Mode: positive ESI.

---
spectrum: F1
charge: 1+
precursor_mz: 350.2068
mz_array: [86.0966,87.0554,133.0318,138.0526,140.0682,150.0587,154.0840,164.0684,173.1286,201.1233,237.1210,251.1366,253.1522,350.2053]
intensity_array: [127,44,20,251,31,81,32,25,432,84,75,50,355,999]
Ion C16H29N3NaO4+, likely [M+Na]+ of C16H29N3O4; structure open. Confidence 0.74. tR 1.8 min.
Peak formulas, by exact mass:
- m/z 86.0966 C5H12N+
- m/z 87.0554 C3H7N2O+
- m/z 138.0526 C5H9NNaO2+
- m/z 140.0682 C5H11NNaO2+
- m/z 154.0840 C6H13NNaO2+
- m/z 164.0684 C7H11NNaO2+
- m/z 173.1286 C8H17N2O2+
- m/z 201.1233 C9H17N2O3+
- m/z 237.1210 C10H18N2NaO3+
- m/z 251.1366 C11H20N2NaO3+ (C5H9NO lost)
- m/z 253.1522 C11H22N2NaO3+ (C5H7NO lost)
- m/z 350.2053 C16H29N3NaO4+ (precursor)

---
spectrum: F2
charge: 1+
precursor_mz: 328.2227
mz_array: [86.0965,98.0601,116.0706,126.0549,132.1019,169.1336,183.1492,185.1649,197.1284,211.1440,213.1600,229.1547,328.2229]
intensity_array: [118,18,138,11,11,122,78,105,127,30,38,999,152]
Ion C16H30N3O4+, likely [M+H]+ of C16H29N3O4; structure open. Confidence 0.99. tR 1.9 min.
Possible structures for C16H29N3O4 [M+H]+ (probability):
- 0.30 Val-Leu-Pro, CC(C)CC(NC(=O)C(N)C(C)C)C(=O)N1CCCC1C(=O)O
- 0.11 Val-Ile-Pro, CCC(C)C(NC(=O)C(N)C(C)C)C(=O)N1CCCC1C(=O)O
- 0.06 Diprotin B, CC(C)CC(NC(=O)C1CCCN1C(=O)C(N)C(C)C)C(=O)O
- 0.03 Leu-Val-Pro, CC(C)CC(N)C(=O)NC(C(=O)N1CCCC1C(=O)O)C(C)C
- 0.03 CCC(C)C(NC(=O)C1CCCN1C(=O)C(N)C(C)C)C(=O)O
- 0.47 not listed
Peak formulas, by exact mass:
- m/z 86.0965 C5H12N+
- m/z 116.0706 C5H10NO2+
- m/z 169.1336 C9H17N2O+
- m/z 183.1492 C10H19N2O+
- m/z 185.1649 C10H21N2O+
- m/z 197.1284 C10H17N2O2+
- m/z 229.1547 C11H21N2O3+ (C5H9NO lost)
- m/z 328.2229 C16H30N3O4+ (precursor)

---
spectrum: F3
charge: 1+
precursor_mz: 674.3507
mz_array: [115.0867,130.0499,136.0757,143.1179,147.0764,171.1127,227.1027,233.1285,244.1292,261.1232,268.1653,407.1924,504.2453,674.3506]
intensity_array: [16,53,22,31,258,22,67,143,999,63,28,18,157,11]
Ion C30H49N7NaO9+, likely [M+Na]+ of C30H49N7O9; structure open. This ion alone may not settle the call. Confidence 0.79. tR 1.9 min.
Peak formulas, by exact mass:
- m/z 130.0499 C5H8NO3+
- m/z 147.0764 C5H11N2O3+
- m/z 233.1285 C13H17N2O2+
- m/z 261.1232 C14H17N2O3+
- m/z 674.3506 C30H49N7NaO9+ (precursor)

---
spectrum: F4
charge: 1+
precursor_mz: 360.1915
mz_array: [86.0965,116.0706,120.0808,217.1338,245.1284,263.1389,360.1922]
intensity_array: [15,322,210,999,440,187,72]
[M+H]+ of C19H25N3O4; probably Pro-Phe-Pro, O=C(NC(Cc1ccccc1)C(=O)N1CCCC1C(=O)O)C1CCCN1 or a near isomer. Class: Polypeptides. Confidence 0.74. tR 2.0 min.
Possible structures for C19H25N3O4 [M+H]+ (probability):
- 0.74 Pro-Phe-Pro, O=C(NC(Cc1ccccc1)C(=O)N1CCCC1C(=O)O)C1CCCN1
- 0.08 Phe-Pro-Pro, NC(Cc1ccccc1)C(=O)N1CCCC1C(=O)N1CCCC1C(=O)O
- 0.18 not listed
Peak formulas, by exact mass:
- m/z 116.0706 C5H10NO2+
- m/z 120.0808 C8H10N+
- m/z 217.1338 C13H17N2O+
- m/z 245.1284 C14H17N2O2+
- m/z 263.1389 C14H19N2O3+ (C5H7NO lost)
- m/z 360.1922 C19H26N3O4+ (precursor)

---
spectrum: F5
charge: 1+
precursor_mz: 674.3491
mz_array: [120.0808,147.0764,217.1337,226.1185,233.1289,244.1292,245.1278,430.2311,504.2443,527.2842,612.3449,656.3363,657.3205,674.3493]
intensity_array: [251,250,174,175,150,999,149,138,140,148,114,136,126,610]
Tentatively CC(N)C(=O)NC(C(=O)N1CCCC1C(=O)NC(Cc1ccc(O)cc1)C(=O)N1CCCC1C(=O)NC(CCC(N)=O)C(=O)O)C(C)C or a related isomer (C32H47N7O9, [M+H]+). Confidence 0.50. tR 2.1 min.
Peak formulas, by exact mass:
- m/z 120.0808 C8H10N+
- m/z 147.0764 C5H11N2O3+
- m/z 217.1337 C13H17N2O+
- m/z 226.1185 C10H16N3O3+
- m/z 233.1289 C13H17N2O2+
- m/z 244.1292 C10H18N3O4+
- m/z 245.1278 C14H17N2O2+
- m/z 504.2443 C24H34N5O7+
- m/z 674.3493 C32H48N7O9+ (precursor)

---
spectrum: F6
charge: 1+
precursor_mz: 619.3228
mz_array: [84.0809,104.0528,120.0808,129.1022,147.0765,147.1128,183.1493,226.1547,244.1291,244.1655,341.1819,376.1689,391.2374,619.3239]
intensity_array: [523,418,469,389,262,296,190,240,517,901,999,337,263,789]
Small ions: 147.1128 C6H15N2O2+, 147.0765 C5H11N2O3+, 129.1022 C6H13N2O+, 120.0808 C8H10N+, 84.0809 C5H10N+. Possible markers: 120.0808 (phenylalanine immonium), 84.0809 (lysine or pipecolate immonium). tR 2.1 min.

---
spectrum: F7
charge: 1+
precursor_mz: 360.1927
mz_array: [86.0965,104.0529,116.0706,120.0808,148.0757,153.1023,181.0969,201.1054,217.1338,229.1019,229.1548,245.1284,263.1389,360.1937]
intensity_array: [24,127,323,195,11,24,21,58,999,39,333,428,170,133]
[M+H]+ of C19H25N3O4; probably Pro-Phe-Pro, O=C(NC(Cc1ccccc1)C(=O)N1CCCC1C(=O)O)C1CCCN1 or a near isomer. Class: Polypeptides. Confidence 0.75. tR 2.1 min.
Possible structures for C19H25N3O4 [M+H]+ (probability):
- 0.75 Pro-Phe-Pro, O=C(NC(Cc1ccccc1)C(=O)N1CCCC1C(=O)O)C1CCCN1
- 0.08 Phe-Pro-Pro, NC(Cc1ccccc1)C(=O)N1CCCC1C(=O)N1CCCC1C(=O)O
- 0.17 not listed
Peak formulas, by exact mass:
- m/z 116.0706 C5H10NO2+
- m/z 120.0808 C8H10N+
- m/z 217.1338 C13H17N2O+
- m/z 229.1548 C11H21N2O3+
- m/z 245.1284 C14H17N2O2+
- m/z 263.1389 C14H19N2O3+ (C5H7NO lost)
- m/z 360.1937 C19H26N3O4+ (precursor)

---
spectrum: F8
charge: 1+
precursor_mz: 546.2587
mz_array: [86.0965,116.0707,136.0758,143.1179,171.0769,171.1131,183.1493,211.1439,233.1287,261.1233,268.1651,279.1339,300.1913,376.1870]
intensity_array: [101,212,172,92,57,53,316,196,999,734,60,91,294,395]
Ion C23H40N5O8S+, likely [M+H]+ of C23H39N5O8S; structure open. A better scan would help confirm this. Confidence 0.84. tR 2.2 min.
Possible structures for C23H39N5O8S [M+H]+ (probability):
- 0.09 CSCCC(NC(=O)C1CCCN1C(=O)C(N)CCC(=O)O)C(=O)NC(CC(C)C)C(=O)NCC(=O)O (in silico)
- 0.03 CCC(C)C(NC(=O)C(CCSC)NC(=O)C1CCCN1C(=O)C(N)CCC(=O)O)C(=O)NCC(=O)O (in silico)
- 0.88 not listed
Peak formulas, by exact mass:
- m/z 86.0965 C5H12N+
- m/z 116.0707 C5H10NO2+
- m/z 136.0758 C8H10NO+
- m/z 143.1179 C7H15N2O+
- m/z 171.0769 C7H11N2O3+
- m/z 171.1131 C8H15N2O2+
- m/z 183.1493 C10H19N2O+
- m/z 211.1439 C11H19N2O2+
- m/z 233.1287 C13H17N2O2+
- m/z 261.1233 C14H17N2O3+
- m/z 268.1651 C13H22N3O3+
- m/z 279.1339 C14H19N2O4+
- m/z 300.1913 C14H26N3O4+

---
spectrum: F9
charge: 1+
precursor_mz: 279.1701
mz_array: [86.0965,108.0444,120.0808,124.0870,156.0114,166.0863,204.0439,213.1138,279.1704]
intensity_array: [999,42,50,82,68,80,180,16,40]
Tentatively H-Leu-Phe-OH, CC(C)CC(N)C(=O)NC(Cc1ccccc1)C(=O)O or a related isomer (C15H22N2O3, [M+H]+). Confidence 0.50. tR 2.2 min.
Possible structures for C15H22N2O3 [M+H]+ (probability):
- 0.16 H-Ile-Phe, CCC(C)C(N)C(=O)NC(Cc1ccccc1)C(=O)O
- 0.12 H-Leu-Phe-OH, CC(C)CC(N)C(=O)NC(Cc1ccccc1)C(=O)O
- 0.72 not listed
Peak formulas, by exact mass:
- m/z 86.0965 C5H12N+
- m/z 108.0444 C6H6NO+
- m/z 120.0808 C8H10N+
- m/z 166.0863 C9H12NO2+
- m/z 279.1704 C15H23N2O3+ (precursor)

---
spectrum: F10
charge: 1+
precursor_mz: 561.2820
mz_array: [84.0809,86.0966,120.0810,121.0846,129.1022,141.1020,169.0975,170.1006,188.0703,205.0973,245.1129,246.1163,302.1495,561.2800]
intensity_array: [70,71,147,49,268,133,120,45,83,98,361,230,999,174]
Best ion formula, uncertain: C27H41N6O5S+. A better scan would help confirm this. Confidence 0.87. tR 2.2 min.
Peak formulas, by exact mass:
- m/z 84.0809 C5H10N+
- m/z 86.0966 C5H12N+
- m/z 120.0810 C8H10N+
- m/z 129.1022 C6H13N2O+
- m/z 141.1020 C7H13N2O+
- m/z 169.0975 C8H13N2O2+
- m/z 188.0703 C11H10NO2+
- m/z 205.0973 C11H13N2O2+
- m/z 245.1129 C10H17N2O5+
- m/z 246.1163 C11H20NO3S+
- m/z 561.2800 C27H41N6O5S+ (precursor)

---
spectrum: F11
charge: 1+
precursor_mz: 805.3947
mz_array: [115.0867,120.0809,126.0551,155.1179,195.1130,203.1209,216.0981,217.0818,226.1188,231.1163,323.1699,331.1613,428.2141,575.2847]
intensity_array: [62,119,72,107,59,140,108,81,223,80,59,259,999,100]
Ion C37H57N8O10S+, likely [M+H]+ of C37H56N8O10S; structure open. A better scan would help confirm this. Confidence 0.80. tR 2.2 min.
Peak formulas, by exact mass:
- m/z 115.0867 C5H11N2O+
- m/z 120.0809 C8H10N+
- m/z 126.0551 C6H8NO2+
- m/z 155.1179 C8H15N2O+
- m/z 203.1209 C9H19N2OS+
- m/z 216.0981 C8H14N3O4+
- m/z 226.1188 C10H16N3O3+

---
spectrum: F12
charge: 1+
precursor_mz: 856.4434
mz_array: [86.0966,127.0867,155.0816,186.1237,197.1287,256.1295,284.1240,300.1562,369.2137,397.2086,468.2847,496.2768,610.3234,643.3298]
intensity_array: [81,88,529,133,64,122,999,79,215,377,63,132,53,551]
Ion C37H62N9O14+, likely [M+H]+ of C37H61N9O14; structure open. Confidence 0.81. tR 2.2 min.
Peak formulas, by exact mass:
- m/z 86.0966 C5H12N+
- m/z 127.0867 C6H11N2O+
- m/z 155.0816 C7H11N2O2+
- m/z 186.1237 C8H16N3O2+
- m/z 197.1287 C10H17N2O2+
- m/z 284.1240 C12H18N3O5+

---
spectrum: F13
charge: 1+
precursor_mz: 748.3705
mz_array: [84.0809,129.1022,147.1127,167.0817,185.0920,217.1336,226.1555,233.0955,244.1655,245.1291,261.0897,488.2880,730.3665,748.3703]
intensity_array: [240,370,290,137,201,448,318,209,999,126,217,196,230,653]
[M+H]+ of C35H53N7O9S; probably CSCCC(NC(=O)C(N)CCC(=O)O)C(=O)N1CCCC1C(=O)NC(Cc1ccccc1)C(=O)N1CCCC1C(=O)NC(CCCCN)C(=O)O or a near isomer. Class: Polypeptides. Confidence 0.78. tR 2.3 min.
Possible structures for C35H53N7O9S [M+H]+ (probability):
- 0.78 CSCCC(NC(=O)C(N)CCC(=O)O)C(=O)N1CCCC1C(=O)NC(Cc1ccccc1)C(=O)N1CCCC1C(=O)NC(CCCCN)C(=O)O
- 0.22 not listed
Peak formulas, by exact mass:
- m/z 84.0809 C5H10N+
- m/z 129.1022 C6H13N2O+
- m/z 147.1127 C6H15N2O2+
- m/z 167.0817 C8H11N2O2+
- m/z 185.0920 C8H13N2O3+
- m/z 217.1336 C13H17N2O+
- m/z 226.1555 C11H20N3O2+
- m/z 244.1655 C11H22N3O3+
- m/z 245.1291 C14H17N2O2+
- m/z 748.3703 C35H54N7O9S+ (precursor)

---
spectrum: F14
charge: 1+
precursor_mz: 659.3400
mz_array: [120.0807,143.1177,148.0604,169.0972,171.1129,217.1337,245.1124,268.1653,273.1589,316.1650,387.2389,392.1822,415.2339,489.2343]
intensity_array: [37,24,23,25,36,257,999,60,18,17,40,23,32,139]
[M+H]+ of C32H46N6O9; probably CC(NC(=O)C(N)C(C)C)C(=O)N1CCCC1C(=O)NC(Cc1ccccc1)C(=O)N1CCCC1C(=O)NC(CCC(=O)O)C(=O)O or a near isomer. Confidence 0.79. tR 2.4 min.
Possible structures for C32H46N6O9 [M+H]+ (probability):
- 0.79 CC(NC(=O)C(N)C(C)C)C(=O)N1CCCC1C(=O)NC(Cc1ccccc1)C(=O)N1CCCC1C(=O)NC(CCC(=O)O)C(=O)O
- 0.21 not listed
Peak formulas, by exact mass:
- m/z 217.1337 C13H17N2O+
- m/z 245.1124 C10H17N2O5+
- m/z 268.1653 C13H22N3O3+
- m/z 489.2343 C24H33N4O7+

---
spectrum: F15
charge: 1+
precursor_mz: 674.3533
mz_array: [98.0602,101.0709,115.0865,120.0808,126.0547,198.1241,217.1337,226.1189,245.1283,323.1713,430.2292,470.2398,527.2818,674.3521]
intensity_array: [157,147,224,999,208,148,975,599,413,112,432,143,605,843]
[M+H]+ of C32H47N7O9; probably CC(C)C(NC(=O)C(CO)NC(=O)C(CCC(N)=O)NC(=O)C1CCCN1C(=O)C1CCCN1C(=O)C(N)Cc1ccccc1)C(=O)O or a near isomer. Confidence 0.75. tR 2.4 min.
Possible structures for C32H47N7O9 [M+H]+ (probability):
- 0.75 CC(C)C(NC(=O)C(CO)NC(=O)C(CCC(N)=O)NC(=O)C1CCCN1C(=O)C1CCCN1C(=O)C(N)Cc1ccccc1)C(=O)O
- 0.25 not listed
Peak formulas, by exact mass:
- m/z 98.0602 C5H8NO+
- m/z 101.0709 C4H9N2O+
- m/z 115.0865 C5H11N2O+
- m/z 120.0808 C8H10N+
- m/z 126.0547 C6H8NO2+
- m/z 198.1241 C9H16N3O2+
- m/z 217.1337 C13H17N2O+
- m/z 226.1189 C10H16N3O3+
- m/z 245.1283 C14H17N2O2+
- m/z 430.2292 C18H32N5O7+
- m/z 527.2818 C23H39N6O8+
- m/z 674.3521 C32H48N7O9+ (precursor)

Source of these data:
Organisms in the study include: Pseudomonas, Bacillus
MS platform: Q Exactive
Preparation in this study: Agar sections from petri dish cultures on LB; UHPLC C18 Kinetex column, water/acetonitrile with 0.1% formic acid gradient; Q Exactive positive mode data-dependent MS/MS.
This injection: time: 24 h; medium: LB agar
Title: Pseud Bac timecourse 2
MassIVE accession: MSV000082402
